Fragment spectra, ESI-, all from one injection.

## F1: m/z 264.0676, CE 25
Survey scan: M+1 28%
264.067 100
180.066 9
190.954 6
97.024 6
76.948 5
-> Ion formula probably C16H10NO3-. A better scan would help confirm this. Retention 1.2 min.

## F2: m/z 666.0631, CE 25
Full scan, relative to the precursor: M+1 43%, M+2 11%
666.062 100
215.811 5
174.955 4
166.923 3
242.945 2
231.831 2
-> Reads as inorganic or metal-containing ion. Estimated probability 0.65. Retention 1.2 min.

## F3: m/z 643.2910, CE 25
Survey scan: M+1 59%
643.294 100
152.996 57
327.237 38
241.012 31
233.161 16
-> Likely the lipid LPI 22:6 (C31H49O12P, [M-H]-). Estimated probability 0.86. Retention 1.2 min.
Fragment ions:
643.294 C31H48O12P- precursor
241.012 C6H10O8P-
152.996 C3H6O5P-

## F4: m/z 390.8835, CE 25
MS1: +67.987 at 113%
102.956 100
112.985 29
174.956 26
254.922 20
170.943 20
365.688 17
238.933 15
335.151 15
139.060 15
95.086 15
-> Reads as inorganic or metal-containing ion. Estimated probability 0.65. Retention 1.2 min.

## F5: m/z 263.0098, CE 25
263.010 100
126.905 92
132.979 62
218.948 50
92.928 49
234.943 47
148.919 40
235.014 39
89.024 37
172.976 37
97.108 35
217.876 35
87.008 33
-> Reads as inorganic or metal-containing ion. Estimated probability 0.65. Retention 1.2 min.

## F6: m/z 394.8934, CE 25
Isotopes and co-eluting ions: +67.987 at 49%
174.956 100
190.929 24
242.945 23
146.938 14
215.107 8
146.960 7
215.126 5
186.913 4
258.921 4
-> Reads as inorganic or metal-containing ion. Estimated probability 0.80. Retention 1.2 min.

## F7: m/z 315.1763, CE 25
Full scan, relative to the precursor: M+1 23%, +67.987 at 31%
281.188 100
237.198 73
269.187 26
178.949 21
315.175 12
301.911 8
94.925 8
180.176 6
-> Mass differences fit H2S to 281.188. Candidate ion formulas, none certain: C15H27N2O3S-, score 0.16. Retention 1.2 min.

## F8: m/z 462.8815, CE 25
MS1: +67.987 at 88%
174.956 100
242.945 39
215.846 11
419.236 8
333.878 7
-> Reads as inorganic or metal-containing ion. Estimated probability 0.65. Retention 1.2 min.

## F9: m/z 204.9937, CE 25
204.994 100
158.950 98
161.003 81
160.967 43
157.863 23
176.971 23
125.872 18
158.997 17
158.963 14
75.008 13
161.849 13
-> Reads as inorganic or metal-containing ion. Estimated probability 0.80. The spectrum may be mixed. Retention 1.2 min.

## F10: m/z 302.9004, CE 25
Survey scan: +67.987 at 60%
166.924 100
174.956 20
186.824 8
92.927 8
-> Reads as inorganic or metal-containing ion. Estimated probability 0.80. Retention 1.2 min.

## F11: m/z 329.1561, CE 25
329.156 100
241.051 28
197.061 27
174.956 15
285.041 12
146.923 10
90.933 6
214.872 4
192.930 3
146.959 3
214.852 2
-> Ion formula probably C14H30ClO4S-. This ion alone may not settle the call. The spectrum may be mixed. Retention 1.3 min.

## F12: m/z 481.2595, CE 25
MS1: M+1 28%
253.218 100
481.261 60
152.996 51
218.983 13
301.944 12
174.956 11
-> Ion formula probably C22H42O9P-. Estimated probability 0.53. Retention 1.3 min.
Fragment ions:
481.261 C22H42O9P- precursor
253.218 C16H29O2-
152.996 C3H6O5P-

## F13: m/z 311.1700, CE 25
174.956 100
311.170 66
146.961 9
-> Ion formula probably C17H27O3S-. This spectrum alone may not be enough to confirm it. Some main peaks are unassigned, so the spectrum may be mixed. The spectrum may be mixed. Retention 1.3 min.

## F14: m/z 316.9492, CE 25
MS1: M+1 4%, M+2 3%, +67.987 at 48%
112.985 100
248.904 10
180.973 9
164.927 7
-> Reads as inorganic or metal-containing ion. Estimated probability 0.80. Retention 1.3 min.

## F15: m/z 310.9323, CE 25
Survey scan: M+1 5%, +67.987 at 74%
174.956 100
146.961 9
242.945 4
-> Reads as inorganic or metal-containing ion. Estimated probability 0.80. Retention 1.3 min.

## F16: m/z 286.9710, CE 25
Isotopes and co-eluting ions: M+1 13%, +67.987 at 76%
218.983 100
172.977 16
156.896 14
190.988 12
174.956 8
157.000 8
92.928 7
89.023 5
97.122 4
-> Reads as inorganic or metal-containing ion. Estimated probability 0.80. Retention 1.3 min.

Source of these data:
Sample origin: Homo sapiens
Instrument: ABI Sciex 6600 TripleTOF
Preparation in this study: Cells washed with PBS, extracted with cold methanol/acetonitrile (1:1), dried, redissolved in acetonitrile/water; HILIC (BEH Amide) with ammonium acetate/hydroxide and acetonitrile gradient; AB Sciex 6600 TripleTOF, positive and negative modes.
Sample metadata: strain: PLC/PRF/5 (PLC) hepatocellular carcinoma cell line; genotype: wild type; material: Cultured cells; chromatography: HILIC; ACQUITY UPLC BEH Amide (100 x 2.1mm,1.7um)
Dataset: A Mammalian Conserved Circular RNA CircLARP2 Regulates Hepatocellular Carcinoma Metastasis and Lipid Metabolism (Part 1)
